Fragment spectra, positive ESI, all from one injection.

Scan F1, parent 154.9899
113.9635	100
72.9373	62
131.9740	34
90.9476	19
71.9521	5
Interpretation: Likely inorganic or metal-containing ion. (p = 0.80). Eluted at 6.4 min.

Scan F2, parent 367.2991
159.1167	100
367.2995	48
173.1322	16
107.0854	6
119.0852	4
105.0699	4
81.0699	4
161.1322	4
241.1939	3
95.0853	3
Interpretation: Best ion formula, uncertain: C26H39O+. (p = 0.67). Eluted at 6.4 min.
Assigned peaks: 105.0699 C8H9+; 107.0854 C8H11+; 119.0852 C9H11+; 159.1167 C12H15+; 173.1322 C13H17+ loss of C13H22O; 367.2995 C26H39O+ (precursor)
Possible structures for C26H38O [M+H]+ (probability): 19% Cc1ccc(C2CCC3C4CCC5CC(O)CCC5(C)C4CCC23C)cc1; 7% Cc1cccc(C2CCC3C4CCC5CC(O)CCC5(C)C4CCC23C)c1; 74% none of these

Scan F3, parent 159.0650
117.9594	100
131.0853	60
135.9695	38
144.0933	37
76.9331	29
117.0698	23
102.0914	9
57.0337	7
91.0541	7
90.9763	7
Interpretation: Likely inorganic or metal-containing ion. A better scan would help confirm this. (p = 0.78). Eluted at 6.1 min.

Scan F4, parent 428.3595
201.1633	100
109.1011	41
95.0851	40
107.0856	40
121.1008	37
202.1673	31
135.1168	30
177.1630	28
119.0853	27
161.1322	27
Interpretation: Best ion formula, uncertain: C29H47O2+. What was isolated is the M+1 isotope of that ion. (p = 0.81). Eluted at 6.4 min.

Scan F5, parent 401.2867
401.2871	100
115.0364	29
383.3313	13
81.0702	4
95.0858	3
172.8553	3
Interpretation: Likely formula C20H42O6 ([M+Na]+, ion C20H42NaO6+). A better scan would help confirm this. (p = 0.80). Eluted at 6.0 min.
Assigned peaks: 81.0702 C6H9+; 95.0858 C7H11+; 115.0364 C3H8NaO3+; 401.2871 C20H42NaO6+ (precursor)

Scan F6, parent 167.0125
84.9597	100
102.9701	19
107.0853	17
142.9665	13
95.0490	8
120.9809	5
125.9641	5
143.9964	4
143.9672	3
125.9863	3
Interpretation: Likely inorganic or metal-containing ion. A better scan would help confirm this. (p = 0.78). Eluted at 5.7 min.

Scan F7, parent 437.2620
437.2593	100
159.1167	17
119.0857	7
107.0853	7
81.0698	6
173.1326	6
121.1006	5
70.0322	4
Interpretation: Small ions: 173.1326 C13H17+, 159.1167 C12H15+, 121.1006 C9H13+, 119.0857 C9H11+, 107.0853 C8H11+, 81.0698 C6H9+. Formula candidates: C23H37N2O6+ 0.12. Eluted at 5.8 min.

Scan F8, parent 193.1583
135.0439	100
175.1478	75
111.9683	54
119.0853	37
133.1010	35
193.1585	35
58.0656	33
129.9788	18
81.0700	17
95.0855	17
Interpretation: Likely formula C13H20O ([M+H]+, ion C13H21O+). (p = 0.74). Eluted at 6.4 min.
Assigned peaks: 81.0700 C6H9+ loss of C7H12O; 95.0855 C7H11+ loss of C6H10O; 119.0853 C9H11+ loss of C4H10O; 133.1010 C10H13+ loss of C3H8O; 175.1478 C13H19+ loss of H2O; 193.1585 C13H21O+ (precursor)

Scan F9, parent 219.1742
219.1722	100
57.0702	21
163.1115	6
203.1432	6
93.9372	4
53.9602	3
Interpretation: Precursor loses C4H8 to 163.1115. Formula candidates: C15H23O+ 0.77. Assuming C15H23O+: fragments: 203.1432 C14H19O+, 163.1115 C11H15O+, 57.0702 C4H9+. Eluted at 6.6 min.

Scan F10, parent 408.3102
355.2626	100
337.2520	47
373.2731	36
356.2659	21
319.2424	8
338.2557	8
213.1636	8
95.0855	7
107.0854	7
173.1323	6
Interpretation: [M+NH4]+ of C24H38O4; a weak lead is 7alpha-hydroxy-3-oxo-5beta-cholan-24-oate, CC(CCC(=O)O)C1CCC2C3C(O)CC4CC(=O)CCC4(C)C3CCC12C or something close to it. Likely class: Steroids and steroid derivatives. (p = 0.68). Eluted at 5.8 min.
Assigned peaks: 95.0855 C7H11+; 107.0854 C8H11+; 173.1323 C13H17+; 213.1636 C16H21+ loss of C8H21NO4; 319.2424 C24H31+ loss of H11NO4; 337.2520 C24H33O+ loss of H9NO3; 355.2626 C24H35O2+ loss of 2 H2O + NH3; 373.2731 C24H37O3+ loss of H2O + NH3
Possible structures for C24H38O4 [M+NH4]+ (probability): 30% Apocholic acid, CC(CCC(=O)O)C1CCC2=C3CCC4CC(O)CCC4(C)C3CC(O)C21C; 12% 7alpha-hydroxy-3-oxo-5beta-cholan-24-oate, CC(CCC(=O)O)C1CCC2C3C(O)CC4CC(=O)CCC4(C)C3CCC12C; 58% none of these

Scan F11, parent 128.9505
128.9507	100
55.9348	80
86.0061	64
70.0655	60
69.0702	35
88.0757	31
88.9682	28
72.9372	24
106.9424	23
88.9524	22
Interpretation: Reads as iron adduct ion (FeC2H3NO2+). A better scan would help confirm this. (p = 0.95). Eluted at 5.9 min.

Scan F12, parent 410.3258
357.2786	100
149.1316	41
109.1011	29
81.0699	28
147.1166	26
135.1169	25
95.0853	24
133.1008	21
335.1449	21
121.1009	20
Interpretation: Formula candidates: C24H44NO4+ 0.88. Assuming C24H44NO4+: main product ions: 357.2786 C24H37O2+, 149.1316 C11H17+, 147.1166 C11H15+, 135.1169 C10H15+, 133.1008 C10H13+, 121.1009 C9H13+, 109.1011 C8H13+, 95.0853 C7H11+, 81.0699 C6H9+. Eluted at 5.8 min.

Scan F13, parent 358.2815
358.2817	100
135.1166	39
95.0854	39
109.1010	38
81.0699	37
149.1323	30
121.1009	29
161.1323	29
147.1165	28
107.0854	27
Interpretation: Small ions: 161.1323 C12H17+, 149.1323 C11H17+, 147.1165 C11H15+, 135.1166 C10H15+, 121.1009 C9H13+, 109.1010 C8H13+, 107.0854 C8H11+, 95.0854 C7H11+, 81.0699 C6H9+. Eluted at 5.8 min.

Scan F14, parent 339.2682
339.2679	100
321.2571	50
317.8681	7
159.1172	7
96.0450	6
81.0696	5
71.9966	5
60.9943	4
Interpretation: Best ion formula, uncertain: C24H35O+. (p = 0.59). Eluted at 5.7 min.
Assigned peaks: 81.0696 C6H9+; 159.1172 C12H15+ loss of C12H20O; 321.2571 C24H33+ loss of H2O; 339.2679 C24H35O+ (precursor)
Possible structures (probability): 10% CC12CCC(O)CC1=CC(O)C1C2CCC2(C)C(C3=CCCC3)CCC12 as [M+H-H2O]+; 7% C#CCC(C)C1CC=C2C3=C(CCC21C)C1(C)CCC(O)CC1CC3 as [M+H]+; 3% C=CC(=CC)C1=CCC2C3CC=C4CC(O)CCC4(C)C3CCC12C as [M+H]+; 80% none of these

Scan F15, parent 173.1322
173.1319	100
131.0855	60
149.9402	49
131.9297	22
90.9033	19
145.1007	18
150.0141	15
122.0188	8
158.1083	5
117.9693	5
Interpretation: Best ion formula, uncertain: C13H17+. Eluted at 6.0 min.

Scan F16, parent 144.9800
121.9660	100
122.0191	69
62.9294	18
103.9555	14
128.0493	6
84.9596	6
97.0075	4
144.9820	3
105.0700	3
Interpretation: Likely inorganic or metal-containing ion. (p = 0.80). Eluted at 5.9 min.

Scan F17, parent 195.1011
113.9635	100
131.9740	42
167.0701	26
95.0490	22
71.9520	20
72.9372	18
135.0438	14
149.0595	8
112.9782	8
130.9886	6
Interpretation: Likely formula C11H14O3 ([M+H]+, ion C11H15O3+). Some main peaks are unassigned, so the spectrum may be mixed. Eluted at 5.6 min.

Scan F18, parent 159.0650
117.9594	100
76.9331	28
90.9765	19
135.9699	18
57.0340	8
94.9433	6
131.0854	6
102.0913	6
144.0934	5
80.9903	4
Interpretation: Likely inorganic or metal-containing ion. A better scan would help confirm this. (p = 0.78). Eluted at 6.5 min.

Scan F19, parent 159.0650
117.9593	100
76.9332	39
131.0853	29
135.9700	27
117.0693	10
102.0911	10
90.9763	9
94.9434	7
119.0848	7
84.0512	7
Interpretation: Likely inorganic or metal-containing ion. A better scan would help confirm this. (p = 0.78). Eluted at 5.5 min.

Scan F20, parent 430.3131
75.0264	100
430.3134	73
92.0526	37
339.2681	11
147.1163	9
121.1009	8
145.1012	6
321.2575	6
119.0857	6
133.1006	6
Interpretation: Likely formula C27H47NO3S ([M+H-2H2O]+, ion C27H44NOS+). (p = 0.78). Eluted at 6.0 min.
Assigned peaks: 75.0264 C3H7S+; 92.0526 C3H10NS+; 119.0857 C9H11+; 121.1009 C9H13+; 133.1006 C10H13+; 145.1012 C11H13+; 147.1163 C11H15+; 321.2575 C24H33+ loss of C3H11NOS; 339.2681 C24H35O+ loss of C3H9NS; 430.3134 C27H44NOS+ (precursor)
Possible structures for C27H47NO3S [M+H-2H2O]+ (probability): 24% CSCCNC(=O)CCC(C)C1CCC2C3C(O)CC4CC(O)CCC4(C)C3CCC12C; 11% CSCCNC(=O)CCC(C)C1CCC2C3CC(O)C4CC(O)CCC4(C)C3CCC12C (in silico); 4% CSCCNC(=O)CCC(C)C1CCC2C3CCC4CC(O)CCC4(C)C3CC(O)C12C; 61% none of these

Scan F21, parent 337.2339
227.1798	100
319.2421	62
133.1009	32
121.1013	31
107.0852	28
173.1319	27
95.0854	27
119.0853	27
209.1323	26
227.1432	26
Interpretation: Best ion formula, uncertain: C20H33O4+. (p = 0.78). Eluted at 5.6 min.
Assigned peaks: 95.0854 C7H11+; 107.0852 C8H11+; 119.0853 C9H11+; 121.1013 C9H13+; 133.1009 C10H13+; 173.1319 C13H17+ loss of C7H16O4; 227.1798 C17H23+ loss of C3H10O4

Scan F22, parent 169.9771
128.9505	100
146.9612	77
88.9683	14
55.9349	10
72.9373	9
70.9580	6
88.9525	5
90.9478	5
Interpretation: Likely inorganic or metal-containing ion. (p = 0.80). Eluted at 5.9 min.

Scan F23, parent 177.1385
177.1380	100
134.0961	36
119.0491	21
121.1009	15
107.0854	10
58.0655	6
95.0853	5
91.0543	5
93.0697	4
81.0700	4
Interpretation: Likely formula C11H16N2 ([M+H]+, ion C11H17N2+). (p = 0.90). Eluted at 6.3 min.
Assigned peaks: 58.0655 C3H8N+ loss of C8H9N; 81.0700 C6H9+ loss of C5H8N2; 91.0543 C7H7+ loss of C4H10N2; 93.0697 C7H9+ loss of C4H8N2; 95.0853 C7H11+ loss of C4H6N2; 107.0854 C8H11+ loss of C3H6N2; 121.1009 C9H13+ loss of C2H4N2; 134.0961 C9H12N+ loss of C2H5N; 177.1380 C11H17N2+ (precursor)
Possible structures for C11H16N2 [M+H]+ (probability): 10% 1-(3-Methylphenyl)piperazine, Cc1cccc(N2CCNCC2)c1; 6% 1-(4-methylphenyl)piperazine, Cc1ccc(N2CCNCC2)cc1; 4% Ortho-Methylphenylpiperazine, Cc1ccccc1N1CCNCC1; 80% none of these

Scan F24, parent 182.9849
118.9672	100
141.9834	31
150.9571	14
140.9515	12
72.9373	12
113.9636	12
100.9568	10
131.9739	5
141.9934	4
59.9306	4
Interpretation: Likely inorganic or metal-containing ion. (p = 0.80). Eluted at 6.1 min.

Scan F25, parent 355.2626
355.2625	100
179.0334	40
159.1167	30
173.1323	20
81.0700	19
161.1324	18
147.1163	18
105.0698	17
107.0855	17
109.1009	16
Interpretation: Ion formula C24H35O2+; adduct and structure open. (p = 0.94). Eluted at 6.1 min.
Assigned peaks: 81.0700 C6H9+; 105.0698 C8H9+; 107.0855 C8H11+; 109.1009 C8H13+; 147.1163 C11H15+; 159.1167 C12H15+ loss of C12H20O2; 161.1324 C12H17+ loss of C12H18O2; 173.1323 C13H17+ loss of C11H18O2; 355.2625 C24H35O2+ (precursor)

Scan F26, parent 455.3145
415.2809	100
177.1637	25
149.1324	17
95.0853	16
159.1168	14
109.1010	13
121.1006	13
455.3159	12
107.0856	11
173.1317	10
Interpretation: Best ion formula, uncertain: C29H43O4+. (p = 0.72). Eluted at 5.7 min.
Assigned peaks: 95.0853 C7H11+; 107.0856 C8H11+; 109.1010 C8H13+; 121.1006 C9H13+; 149.1324 C11H17+; 159.1168 C12H15+; 173.1317 C13H17+; 177.1637 C13H21+; 455.3159 C29H43O4+ (precursor)

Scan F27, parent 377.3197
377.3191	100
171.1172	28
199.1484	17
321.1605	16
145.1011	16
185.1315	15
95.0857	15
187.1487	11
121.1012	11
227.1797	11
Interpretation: Best ion formula, uncertain: C28H41+. A better scan would help confirm this. (p = 0.73). Eluted at 5.8 min.
Assigned peaks: 95.0857 C7H11+; 121.1012 C9H13+; 145.1011 C11H13+; 171.1172 C13H15+; 185.1315 C14H17+ loss of C14H24; 187.1487 C14H19+ loss of C14H22; 199.1484 C15H19+ loss of C13H22; 227.1797 C17H23+ loss of C11H18; 377.3191 C28H41+ (precursor)

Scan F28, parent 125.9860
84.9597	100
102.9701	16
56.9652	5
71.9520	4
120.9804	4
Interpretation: Reads as calcium adduct ion (CaC3H4NO2+). (p = 0.65). Eluted at 5.9 min.

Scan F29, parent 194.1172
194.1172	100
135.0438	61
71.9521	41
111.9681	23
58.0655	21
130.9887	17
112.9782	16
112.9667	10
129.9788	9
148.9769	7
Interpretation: Likely formula C11H16NO2 ([M]+, ion C11H16NO2+). Eluted at 6.0 min.

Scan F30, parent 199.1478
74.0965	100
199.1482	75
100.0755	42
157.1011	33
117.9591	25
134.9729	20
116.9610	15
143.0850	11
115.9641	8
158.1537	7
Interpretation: Ion formula C15H19+; adduct and structure open. A better scan would help confirm this. Some main peaks are unassigned, so the spectrum may be mixed. Eluted at 6.1 min.

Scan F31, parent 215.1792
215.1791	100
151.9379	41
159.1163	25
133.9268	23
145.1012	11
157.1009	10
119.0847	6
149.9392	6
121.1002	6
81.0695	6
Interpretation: Ion formula C16H23+; adduct and structure open. A better scan would help confirm this. Eluted at 6.4 min.

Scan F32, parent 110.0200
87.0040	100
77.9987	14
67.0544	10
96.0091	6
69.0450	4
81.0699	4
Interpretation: Reads as magnesium adduct ion (MgC2H4N3O+). A better scan would help confirm this. (p = 0.90). Eluted at 6.4 min.

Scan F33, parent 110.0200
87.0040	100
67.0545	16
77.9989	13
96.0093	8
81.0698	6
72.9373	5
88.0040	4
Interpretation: Unknown. Eluted at 5.9 min.

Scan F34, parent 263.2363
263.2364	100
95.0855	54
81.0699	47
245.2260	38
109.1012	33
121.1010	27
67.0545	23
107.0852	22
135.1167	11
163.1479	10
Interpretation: Ion formula C18H31O+; adduct and structure open. (p = 1.00). Eluted at 6.5 min.
Assigned peaks: 67.0545 C5H7+ loss of C13H24O; 81.0699 C6H9+ loss of C12H22O; 95.0855 C7H11+ loss of C11H20O; 107.0852 C8H11+ loss of C10H20O; 109.1012 C8H13+ loss of C10H18O; 121.1010 C9H13+ loss of C9H18O; 135.1167 C10H15+ loss of C8H16O; 163.1479 C12H19+ loss of C6H12O; 245.2260 C18H29+ loss of H2O; 263.2364 C18H31O+ (precursor)

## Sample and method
Organism: Rattus
MS platform: Q Exactive
Preparation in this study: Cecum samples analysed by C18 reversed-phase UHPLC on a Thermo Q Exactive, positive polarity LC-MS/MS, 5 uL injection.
Material: cecum
Method: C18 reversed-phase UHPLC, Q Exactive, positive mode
Data set: SEED - Rat Cecum
Repository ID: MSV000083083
